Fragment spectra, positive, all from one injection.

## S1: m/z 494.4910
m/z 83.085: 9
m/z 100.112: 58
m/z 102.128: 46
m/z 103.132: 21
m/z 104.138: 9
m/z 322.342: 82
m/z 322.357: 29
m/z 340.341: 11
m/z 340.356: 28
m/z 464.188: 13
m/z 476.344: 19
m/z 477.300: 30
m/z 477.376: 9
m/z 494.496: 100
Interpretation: Tentative composition C32H64NO2+. This scan alone may not settle the call. Eluted at 3.7 min.

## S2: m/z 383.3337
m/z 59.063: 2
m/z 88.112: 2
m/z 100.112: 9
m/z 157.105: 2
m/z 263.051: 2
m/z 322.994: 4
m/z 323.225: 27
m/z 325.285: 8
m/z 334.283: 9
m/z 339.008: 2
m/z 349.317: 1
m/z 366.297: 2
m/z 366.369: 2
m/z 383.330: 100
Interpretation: Fragments with one fitting formula: 100.112 C6H14N+, 88.112 C5H14N+. Formula: undetermined. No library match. Eluted at 3.4 min.

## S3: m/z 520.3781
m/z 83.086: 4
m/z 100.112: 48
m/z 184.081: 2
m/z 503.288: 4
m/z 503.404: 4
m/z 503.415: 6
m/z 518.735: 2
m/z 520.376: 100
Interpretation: Tentative composition C27H55NO6P+. This scan alone may not settle the call. Eluted at 3.3 min.
Peaks: 83.086 = C6H11+; 100.112 = C6H14N+; 520.376 = C27H55NO6P+ (precursor)

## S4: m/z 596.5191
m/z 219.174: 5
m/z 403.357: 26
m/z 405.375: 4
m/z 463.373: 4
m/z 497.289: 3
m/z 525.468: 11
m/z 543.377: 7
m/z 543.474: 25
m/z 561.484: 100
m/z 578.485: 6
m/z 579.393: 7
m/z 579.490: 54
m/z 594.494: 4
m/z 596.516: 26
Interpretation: Mass differences fit H2O + NH3 to 561.484. Tentative formulas, best first: C35H70N3O2S+ 0.15. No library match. Eluted at 3.2 min.

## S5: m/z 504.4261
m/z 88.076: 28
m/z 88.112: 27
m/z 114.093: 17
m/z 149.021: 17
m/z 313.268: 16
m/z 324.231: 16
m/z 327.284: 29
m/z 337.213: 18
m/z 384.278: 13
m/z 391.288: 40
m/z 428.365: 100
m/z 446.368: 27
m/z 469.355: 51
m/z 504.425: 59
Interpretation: Fragments with one fitting formula: 88.112 C5H14N+, 88.076 C4H10NO+. Formula: undetermined. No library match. Eluted at 3.6 min.

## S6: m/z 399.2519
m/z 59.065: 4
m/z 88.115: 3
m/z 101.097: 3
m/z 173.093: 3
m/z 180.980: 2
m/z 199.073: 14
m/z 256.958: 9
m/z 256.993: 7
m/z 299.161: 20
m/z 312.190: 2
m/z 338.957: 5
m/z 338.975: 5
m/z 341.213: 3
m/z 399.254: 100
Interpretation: Tentatively Tri(butoxyethyl)phosphate, CCCCOCCOP(=O)(OCCOCCCC)OCCOCCCC (C18H39O7P, [M+H]+). Eluted at 3.5 min.

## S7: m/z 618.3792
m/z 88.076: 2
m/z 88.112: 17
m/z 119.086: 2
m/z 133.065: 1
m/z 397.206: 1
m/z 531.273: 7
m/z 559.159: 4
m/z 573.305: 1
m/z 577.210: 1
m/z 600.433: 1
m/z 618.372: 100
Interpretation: Fragments with one fitting formula: 119.086 C9H11+, 88.112 C5H14N+, 88.076 C4H10NO+. Tentative formulas, best first: C38H52NO6+ 0.14. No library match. Eluted at 3.5 min.

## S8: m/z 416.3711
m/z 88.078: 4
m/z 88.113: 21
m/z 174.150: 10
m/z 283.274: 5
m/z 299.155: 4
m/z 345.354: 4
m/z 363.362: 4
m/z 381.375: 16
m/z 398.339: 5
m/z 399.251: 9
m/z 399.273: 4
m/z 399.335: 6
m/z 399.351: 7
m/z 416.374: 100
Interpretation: Tentative composition C24H50NO4+. This scan alone may not settle the call. Eluted at 3.4 min.

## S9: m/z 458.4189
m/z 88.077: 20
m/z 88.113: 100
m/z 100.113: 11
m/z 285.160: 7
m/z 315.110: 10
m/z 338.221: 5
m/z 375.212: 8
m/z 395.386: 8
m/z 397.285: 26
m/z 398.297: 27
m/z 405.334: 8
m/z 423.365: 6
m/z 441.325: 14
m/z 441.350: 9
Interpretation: Fragments with one fitting formula: 100.113 C6H14N+, 88.113 C5H14N+. Tentative formulas, best first: C27H56NO4+ 0.09. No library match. Eluted at 3.4 min.

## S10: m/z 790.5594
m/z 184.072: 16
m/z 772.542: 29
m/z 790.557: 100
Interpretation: Tentative composition C42H81NO10P+. Eluted at 3.4 min.

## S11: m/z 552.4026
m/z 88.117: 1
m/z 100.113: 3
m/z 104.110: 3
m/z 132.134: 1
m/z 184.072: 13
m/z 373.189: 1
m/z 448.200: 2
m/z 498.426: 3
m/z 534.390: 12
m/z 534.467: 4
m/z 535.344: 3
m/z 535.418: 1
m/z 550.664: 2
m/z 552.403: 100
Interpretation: Tentatively the lipid LPC 20:0 (C28H58NO7P, [M+H]+). This scan alone may not settle the call. Eluted at 3.3 min.
Peaks: 100.113 = C6H14N+; 184.072 = C9H12O4+•; 534.390 = C28H57NO6P+ (loss of H2O); 552.403 = C28H59NO7P+ (precursor)

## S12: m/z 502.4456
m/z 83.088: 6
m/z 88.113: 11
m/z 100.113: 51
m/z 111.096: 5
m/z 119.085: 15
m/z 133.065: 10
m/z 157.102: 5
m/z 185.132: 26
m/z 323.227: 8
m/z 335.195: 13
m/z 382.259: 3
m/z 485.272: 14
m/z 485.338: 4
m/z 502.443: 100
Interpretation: Tentative formulas, best first: C29H60NO5+ 0.77. Assuming C29H60NO5+: peaks explained: 185.132 C14H17+, 157.102 C12H13+, 133.065 C9H9O+, 119.085 C9H11+. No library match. Eluted at 3.5 min.

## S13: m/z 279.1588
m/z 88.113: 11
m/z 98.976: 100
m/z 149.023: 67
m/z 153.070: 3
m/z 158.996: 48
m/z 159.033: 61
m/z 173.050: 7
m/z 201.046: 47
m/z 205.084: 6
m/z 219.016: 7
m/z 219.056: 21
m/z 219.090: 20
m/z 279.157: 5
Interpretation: Likely calcium adduct ion: CaC10H27N2O4+. Eluted at 3.4 min.

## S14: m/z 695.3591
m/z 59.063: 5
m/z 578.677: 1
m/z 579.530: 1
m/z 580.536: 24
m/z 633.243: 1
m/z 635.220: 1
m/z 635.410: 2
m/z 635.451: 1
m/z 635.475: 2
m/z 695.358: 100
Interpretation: Tentative composition C35H57N2O8P2+. Another ion of the same compound would help confirm this. Eluted at 3.4 min.

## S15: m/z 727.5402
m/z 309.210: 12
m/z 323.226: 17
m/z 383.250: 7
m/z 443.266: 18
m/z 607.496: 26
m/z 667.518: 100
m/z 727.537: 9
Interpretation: Mass differences fit C2H4O2 to 667.518. Tentative formulas, best first: C38H81O8P2+ 0.13. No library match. Eluted at 3.2 min.

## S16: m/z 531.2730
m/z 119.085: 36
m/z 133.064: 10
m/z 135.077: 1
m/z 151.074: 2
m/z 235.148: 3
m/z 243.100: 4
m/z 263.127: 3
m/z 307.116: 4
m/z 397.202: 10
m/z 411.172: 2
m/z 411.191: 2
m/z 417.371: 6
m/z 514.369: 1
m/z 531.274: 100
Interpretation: Tentative composition C33H39O6+. Another ion of the same compound would help confirm this. Eluted at 3.5 min.
Peaks: 119.085 = C9H11+; 133.064 = C9H9O+; 151.074 = C9H11O2+; 235.148 = C18H19+; 263.127 = C15H19O4+; 397.202 = C24H29O5+; 531.274 = C33H39O6+ (precursor)

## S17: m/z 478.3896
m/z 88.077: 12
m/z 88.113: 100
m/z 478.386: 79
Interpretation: The ion is C29H52NO4+. This scan alone may not settle the call. Eluted at 3.3 min.

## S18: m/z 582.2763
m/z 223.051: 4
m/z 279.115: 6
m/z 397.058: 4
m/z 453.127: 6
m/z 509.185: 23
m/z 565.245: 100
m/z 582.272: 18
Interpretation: Tentative composition C29H46NO7P2+. Eluted at 3.4 min.
Peaks: 279.115 = C15H20O3P+; 509.185 = C25H35O7P2+ (loss of C4H11N); 565.245 = C29H43O7P2+ (loss of NH3); 582.272 = C29H46NO7P2+ (precursor)

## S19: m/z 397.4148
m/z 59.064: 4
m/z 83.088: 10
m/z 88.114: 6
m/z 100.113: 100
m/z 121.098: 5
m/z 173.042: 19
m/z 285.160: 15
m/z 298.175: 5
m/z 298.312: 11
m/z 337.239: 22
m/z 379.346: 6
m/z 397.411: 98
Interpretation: Fragments with one fitting formula: 100.113 C6H14N+. Tentative formulas, best first: C25H53N2O+ 0.17. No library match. Eluted at 3.6 min.

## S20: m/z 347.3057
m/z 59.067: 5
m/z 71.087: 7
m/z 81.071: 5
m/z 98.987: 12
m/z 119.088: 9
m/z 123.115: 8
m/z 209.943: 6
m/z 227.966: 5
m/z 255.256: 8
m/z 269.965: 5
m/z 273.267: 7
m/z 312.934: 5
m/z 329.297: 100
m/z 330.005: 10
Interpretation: Tentative composition C20H41O4+. What was isolated is the M+2 isotope of that ion. Eluted at 3.2 min.

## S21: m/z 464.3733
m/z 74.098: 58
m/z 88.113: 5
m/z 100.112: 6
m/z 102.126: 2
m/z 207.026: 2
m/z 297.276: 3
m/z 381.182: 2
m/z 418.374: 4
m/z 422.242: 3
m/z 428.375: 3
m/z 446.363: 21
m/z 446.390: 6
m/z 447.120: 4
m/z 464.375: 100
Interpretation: Tentative composition C28H50NO4+. Eluted at 3.4 min.

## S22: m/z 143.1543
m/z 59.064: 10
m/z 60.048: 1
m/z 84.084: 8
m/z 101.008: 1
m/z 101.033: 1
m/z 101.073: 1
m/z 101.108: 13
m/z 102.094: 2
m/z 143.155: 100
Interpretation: Likely formula C8H18N2 ([M+H]+, ion C8H19N2+). Eluted at 3.3 min.

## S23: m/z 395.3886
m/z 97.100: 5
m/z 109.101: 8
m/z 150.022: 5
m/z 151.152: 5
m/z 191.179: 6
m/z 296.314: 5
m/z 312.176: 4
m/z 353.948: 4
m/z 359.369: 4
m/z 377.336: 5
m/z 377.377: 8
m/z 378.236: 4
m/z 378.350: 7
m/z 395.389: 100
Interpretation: Tentative composition C26H51O2+. Eluted at 3.7 min.

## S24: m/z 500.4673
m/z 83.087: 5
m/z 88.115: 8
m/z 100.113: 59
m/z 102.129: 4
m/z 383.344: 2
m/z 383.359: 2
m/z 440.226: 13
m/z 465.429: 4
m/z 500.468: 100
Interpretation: Tentative formulas, best first: C30H62NO4+ 0.77. Assuming C30H62NO4+: fragments: 465.429 C30H57O3+, 102.129 C6H16N+, 100.113 C6H14N+. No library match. Eluted at 3.6 min.

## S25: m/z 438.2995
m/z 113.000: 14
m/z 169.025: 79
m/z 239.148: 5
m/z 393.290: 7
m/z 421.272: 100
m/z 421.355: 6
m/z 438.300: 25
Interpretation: Tentative formulas, best first: C21H45NO6P+ 0.20. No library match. Eluted at 3.3 min.

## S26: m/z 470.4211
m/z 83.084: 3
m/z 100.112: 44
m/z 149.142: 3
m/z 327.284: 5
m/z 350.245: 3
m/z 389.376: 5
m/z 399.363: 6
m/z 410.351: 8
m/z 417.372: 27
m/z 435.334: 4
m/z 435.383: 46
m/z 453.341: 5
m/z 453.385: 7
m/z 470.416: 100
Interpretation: Mass differences fit H2O + NH3 to 435.383. Tentative formulas, best first: C28H56NO4+ 0.77. Assuming C28H56NO4+: assigned ions: 435.383 C28H51O3+, 417.372 C28H49O2+, 399.363 C28H47O+, 389.376 C27H49O+, 100.112 C6H14N+. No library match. Eluted at 3.4 min.

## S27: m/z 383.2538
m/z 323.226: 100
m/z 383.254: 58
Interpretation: Tentative composition C20H40KO4+. Another ion of the same compound would help confirm this. Some main peaks are unassigned, so the spectrum may be mixed. Eluted at 3.2 min.

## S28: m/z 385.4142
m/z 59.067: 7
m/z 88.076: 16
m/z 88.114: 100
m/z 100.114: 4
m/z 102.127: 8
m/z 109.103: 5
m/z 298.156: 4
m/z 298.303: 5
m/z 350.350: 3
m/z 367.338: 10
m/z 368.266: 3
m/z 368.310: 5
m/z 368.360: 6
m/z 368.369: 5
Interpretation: Fragments with one fitting formula: 102.127 C6H16N+, 88.076 C4H10NO+. Formula: undetermined. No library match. Eluted at 3.6 min.

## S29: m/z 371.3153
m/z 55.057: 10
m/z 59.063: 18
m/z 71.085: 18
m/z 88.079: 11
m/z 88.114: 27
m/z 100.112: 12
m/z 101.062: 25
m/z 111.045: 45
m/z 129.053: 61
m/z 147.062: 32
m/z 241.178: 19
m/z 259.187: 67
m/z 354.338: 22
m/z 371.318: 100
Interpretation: The ion is C22H43O4+. This scan alone may not settle the call. Eluted at 3.4 min.

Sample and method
Sample origin: Homo sapiens
Sample: method: reversed-phase LC-MS, positive mode, QTOF; treatment: peak exercise; material: plasma; clinical group: healthy control
Study: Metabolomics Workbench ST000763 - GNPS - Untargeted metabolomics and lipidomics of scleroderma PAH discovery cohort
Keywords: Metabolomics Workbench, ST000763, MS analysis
